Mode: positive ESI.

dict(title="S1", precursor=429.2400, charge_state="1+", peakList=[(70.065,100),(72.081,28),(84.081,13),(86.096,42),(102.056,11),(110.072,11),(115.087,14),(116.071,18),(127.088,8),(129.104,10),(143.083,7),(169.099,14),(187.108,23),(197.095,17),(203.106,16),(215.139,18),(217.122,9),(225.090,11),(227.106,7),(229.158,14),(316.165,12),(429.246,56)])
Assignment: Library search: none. Formula candidates: C24H33N2O5+, score 0.13. Fragments with one fitting formula: 116.071 C5H10NO2+, 115.087 C5H11N2O+, 102.056 C4H8NO2+, 86.096 C5H12N+, 84.081 C5H10N+, 72.081 C4H10N+, 70.065 C4H8N+. Possible markers: 86.096 (leucine or isoleucine immonium), 70.065 (proline immonium). Eluted at 81 s.

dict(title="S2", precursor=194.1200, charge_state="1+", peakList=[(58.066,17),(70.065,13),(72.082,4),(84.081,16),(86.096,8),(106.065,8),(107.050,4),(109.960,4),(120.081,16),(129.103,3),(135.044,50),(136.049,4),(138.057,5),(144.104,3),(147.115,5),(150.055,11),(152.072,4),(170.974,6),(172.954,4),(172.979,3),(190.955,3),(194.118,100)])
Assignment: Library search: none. No formula scored well. Fragments with one fitting formula: 107.050 C7H7O+, 86.096 C5H12N+, 72.082 C4H10N+, 58.066 C3H8N+. Possible markers: 86.096 (leucine or isoleucine immonium). Eluted at 80 s.

dict(title="S3", precursor=72.0807, charge_state="1+", peakList=[(55.055,100,"C4H7+ (loss of NH3)"),(56.050,9,"C3H6N+ (loss of CH4)"),(56.058,6),(57.058,26),(59.521,9),(60.958,5),(72.081,84,"C4H10N+ precursor")])
Assignment: Likely formula C4H9N ([M+H]+, ion C4H10N+). A better scan would help confirm this. Confidence 0.85. Eluted at 77 s.
Possible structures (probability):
- Pyrrolidine, C1CCNC1 as [M+H]+ (0.38)
- 1-amino-2-methylpropan-2-ol, CC(C)(O)CN as [M+H-H2O]+ (0.05)
- other (0.57)

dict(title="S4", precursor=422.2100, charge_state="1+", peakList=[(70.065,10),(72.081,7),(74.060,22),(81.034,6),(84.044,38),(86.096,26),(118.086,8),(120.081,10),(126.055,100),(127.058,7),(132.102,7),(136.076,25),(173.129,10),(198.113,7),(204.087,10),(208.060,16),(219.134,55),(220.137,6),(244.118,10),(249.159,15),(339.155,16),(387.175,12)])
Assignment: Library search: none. Formula candidates: C21H32N3O4S+, score 0.19. Fragments with one fitting formula: 120.081 C8H10N+, 118.086 C5H12NO2+, 86.096 C5H12N+, 84.044 C4H6NO+, 74.060 C3H8NO+, 72.081 C4H10N+, 70.065 C4H8N+. Possible markers: 86.096 (leucine or isoleucine immonium), 84.044 (glutamate or glutamine fragment). Eluted at 81 s.

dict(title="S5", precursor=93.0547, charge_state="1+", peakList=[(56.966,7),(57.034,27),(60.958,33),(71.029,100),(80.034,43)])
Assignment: The ion is C3H9O3+. Much of the strong signal is not assigned to this ion. Eluted at 82 s.

dict(title="S6", precursor=233.1495, charge_state="1+", peakList=[(56.050,10,"C3H6N+ (loss of C7H15NO4)"),(69.070,4,"C5H9+ (loss of C5H12N2O4)"),(70.065,6,"C4H8N+ (loss of C6H13NO4)"),(72.081,65,"C4H10N+ (loss of C6H11NO4)"),(73.084,27),(74.060,100,"C3H8NO+ (loss of C7H13NO3)"),(75.064,5),(84.044,4,"C4H6NO+ (loss of C6H15NO3)"),(84.081,6,"C5H10N+ (loss of C5H11NO4)"),(86.096,88,"C5H12N+ (loss of C5H9NO4)"),(87.100,10),(88.039,9,"C3H6NO2+ (loss of C7H15NO2)"),(90.055,18,"C3H8NO2+ (loss of C7H13NO2)"),(101.071,5,"C4H9N2O+ (loss of C6H12O3)"),(132.102,38,"C6H14NO2+ (loss of C4H7NO2)"),(133.105,5),(187.144,22,"C9H19N2O2+ (loss of CH2O2)"),(190.134,5),(198.113,6,"C10H16NO3+ (loss of H2O + NH3)"),(215.139,6,"C10H19N2O3+ (loss of H2O)"),(216.126,5),(233.149,18,"C10H21N2O4+ precursor")])
Assignment: [M+H]+ of C10H20N2O4; probably Thr-Ile, CCC(C)C(NC(=O)C(N)C(C)O)C(=O)O or a near isomer. Likely class: Carboxylic acids and derivatives. Confidence 0.77. Eluted at 78 s.
Possible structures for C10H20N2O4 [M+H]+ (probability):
- Threonylleucine, CC(C)CC(NC(=O)C(N)C(C)O)C(=O)O (0.12)
- Thr-Ile, CCC(C)C(NC(=O)C(N)C(C)O)C(=O)O (0.08)
- other (0.80)

dict(title="S7", precursor=380.1800, charge_state="1+", peakList=[(60.045,6,"C2H6NO+"),(70.065,22,"C4H8N+"),(72.081,57,"C4H10N+"),(74.060,7,"C3H8NO+"),(84.045,6,"C4H6NO+"),(84.081,9,"C5H10N+"),(86.097,15,"C5H12N+"),(102.055,6,"C4H8NO2+"),(110.073,4),(116.072,6),(120.081,100,"C8H10N+"),(121.084,11),(129.103,6,"C6H13N2O+"),(136.076,7,"C8H10NO+"),(173.128,16,"C8H17N2O2+"),(201.124,6,"C9H17N2O3+ (loss of C9H9NO3)"),(219.150,39,"C13H19N2O+ (loss of C5H7NO5)"),(220.153,6),(247.144,12,"C14H19N2O2+ (loss of C4H7NO4)"),(281.112,14,"C13H17N2O5+ (loss of C5H9NO)")])
Assignment: [M+H]+ of C18H25N3O6; a weak lead is Val-Phe-Asp, CC(C)C(N)C(=O)NC(Cc1ccccc1)C(=O)NC(CC(=O)O)C(=O)O or something close to it. Likely class: Polypeptides. Confidence 0.60. Eluted at 81 s.
Possible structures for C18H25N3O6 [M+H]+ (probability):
- Val-Phe-Asp, CC(C)C(N)C(=O)NC(Cc1ccccc1)C(=O)NC(CC(=O)O)C(=O)O (0.60)
- other (0.40)

dict(title="S8", precursor=361.1965, charge_state="1+", peakList=[(72.081,15,"C4H10N+"),(86.096,68,"C5H12N+"),(116.071,27,"C5H10NO2+"),(150.091,32,"C9H12NO+"),(152.107,16,"C9H14NO+"),(164.107,42,"C10H14NO+ (loss of C6H15NO6)"),(166.123,13,"C10H16NO+ (loss of C6H13NO6)"),(182.118,21,"C10H16NO2+ (loss of C6H13NO5)"),(186.112,20,"C9H16NO3+ (loss of C7H13NO4)"),(199.181,13,"C11H23N2O+ (loss of C5H6O6)"),(200.128,94,"C10H18NO3+ (loss of C6H11NO4)"),(201.132,11),(218.139,20,"C10H20NO4+ (loss of C6H9NO3)"),(263.175,12,"C15H23N2O2+ (loss of CH6O5)"),(307.164,79,"C16H23N2O4+ (loss of 3 H2O)"),(308.167,16),(309.180,100),(325.175,54,"C16H25N2O5+ (loss of 2 H2O)"),(326.178,12),(327.191,12),(343.186,15,"C16H27N2O6+ (loss of H2O)"),(361.197,12,"C16H29N2O7+ precursor")])
Assignment: Likely formula C16H28N2O7 ([M+H]+, ion C16H29N2O7+). Confidence 0.82. Eluted at 78 s.

dict(title="S9", precursor=174.0550, charge_state="1+", peakList=[(70.065,7),(75.026,9),(86.097,4),(116.071,4),(146.060,100,"C9H8NO+ (loss of CO)"),(147.064,10),(156.102,6),(159.076,6),(174.055,72,"C10H8NO2+ precursor")])
Assignment: Likely formula C10H7NO2 ([M+H]+, ion C10H8NO2+). A better scan would help confirm this. Confidence 0.84. Eluted at 79 s.

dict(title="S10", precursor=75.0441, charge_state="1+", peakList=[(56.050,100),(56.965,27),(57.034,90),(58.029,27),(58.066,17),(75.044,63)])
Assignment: Likely formula C3H6O2 ([M+H]+, ion C3H7O2+). Eluted at 75 s.

dict(title="S11", precursor=171.1492, charge_state="1+", peakList=[(55.055,7,"C4H7+ (loss of C5H12N2O)"),(70.065,17,"C4H8N+ (loss of C5H11NO)"),(72.045,51,"C3H6NO+ (loss of C6H13N)"),(72.081,10,"C4H10N+ (loss of C5H9NO)"),(79.054,7,"C6H7+ (loss of C3H12N2O)"),(81.034,15,"C5H5O+ (loss of C4H14N2)"),(81.070,11,"C6H9+ (loss of C3H10N2O)"),(83.086,14,"C6H11+ (loss of C3H8N2O)"),(84.081,12,"C5H10N+ (loss of C4H9NO)"),(86.097,14,"C5H12N+ (loss of C4H7NO)"),(89.071,84,"C3H9N2O+ (loss of C6H10)"),(109.065,7),(112.077,7),(116.071,9),(122.019,8),(125.060,13),(125.961,9),(126.091,10,"C7H12NO+ (loss of C2H7N)"),(130.968,11),(148.977,37),(150.014,18),(171.149,100,"C9H19N2O+ precursor")])
Assignment: [M+H]+ of C9H18N2O; best candidate, uncertain: 3-Cyclohexyl-1,1-dimethylurea, CN(C)C(=O)NC1CCCCC1. Confidence 0.57. Eluted at 76 s.
Possible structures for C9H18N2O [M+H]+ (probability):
- 3-Cyclohexyl-1,1-dimethylurea, CN(C)C(=O)NC1CCCCC1 (0.57)
- other (0.43)

dict(title="S12", precursor=350.1800, charge_state="1+", peakList=[(60.081,3,"C3H10N+"),(70.065,7,"C4H8N+"),(72.081,10,"C4H10N+"),(84.044,4,"C4H6NO+"),(84.081,7,"C5H10N+"),(86.096,10,"C5H12N+"),(110.071,2),(111.044,5,"C6H7O2+"),(120.081,19,"C8H10N+"),(136.076,8,"C8H10NO+"),(143.120,7),(148.134,3,"C7H18NO2+"),(166.086,10,"C9H12NO2+ (loss of C6H16O6)"),(177.102,6),(190.144,5,"C9H20NO3+ (loss of C6H8O5)"),(223.108,6),(232.154,6,"C11H22NO4+ (loss of C4H6O4)"),(235.107,3),(249.164,3),(267.133,3),(290.159,10,"C13H24NO6+ (loss of C2H4O2)"),(350.181,100,"C15H28NO8+ precursor")])
Assignment: Ion formula probably C15H28NO8+. Confidence 0.81. Eluted at 78 s.

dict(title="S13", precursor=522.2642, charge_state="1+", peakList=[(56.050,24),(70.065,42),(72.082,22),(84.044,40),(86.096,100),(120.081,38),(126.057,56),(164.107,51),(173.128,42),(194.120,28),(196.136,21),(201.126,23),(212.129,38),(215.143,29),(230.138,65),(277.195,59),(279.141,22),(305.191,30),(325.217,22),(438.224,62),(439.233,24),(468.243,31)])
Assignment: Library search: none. No formula scored well. Fragments with one fitting formula: 120.081 C8H10N+, 86.096 C5H12N+, 84.044 C4H6NO+, 72.082 C4H10N+, 70.065 C4H8N+, 56.050 C3H6N+. Possible markers: 120.081 (phenylalanine immonium), 86.096 (leucine or isoleucine immonium), 84.044 (glutamate or glutamine fragment). Eluted at 81 s.

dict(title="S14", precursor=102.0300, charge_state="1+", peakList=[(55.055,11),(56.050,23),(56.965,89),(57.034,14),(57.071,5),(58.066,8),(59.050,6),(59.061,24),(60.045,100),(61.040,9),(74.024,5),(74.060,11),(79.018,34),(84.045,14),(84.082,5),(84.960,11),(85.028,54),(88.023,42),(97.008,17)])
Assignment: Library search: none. No formula scored well. Fragments with one fitting formula: 85.028 C4H5O2+, 74.024 C2H4NO2+, 57.034 C3H5O+. Eluted at 80 s.

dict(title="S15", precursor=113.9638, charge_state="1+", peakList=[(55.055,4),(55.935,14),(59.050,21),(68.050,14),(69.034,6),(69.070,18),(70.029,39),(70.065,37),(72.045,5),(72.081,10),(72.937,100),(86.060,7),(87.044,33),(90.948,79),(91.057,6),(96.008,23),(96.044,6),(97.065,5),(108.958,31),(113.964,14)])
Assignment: Likely iron adduct ion: FeC2H4NO+. Confidence 0.97. Eluted at 79 s.

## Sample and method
Source: Mus musculus
MS platform: Q Exactive
Sample metadata: genotype: Ldlr knockout; material: feces; medium: high-fat diet; method: RPLC positive mode Q Exactive; time: age 15 weeks; health: healthy; treatment: air (control)
Data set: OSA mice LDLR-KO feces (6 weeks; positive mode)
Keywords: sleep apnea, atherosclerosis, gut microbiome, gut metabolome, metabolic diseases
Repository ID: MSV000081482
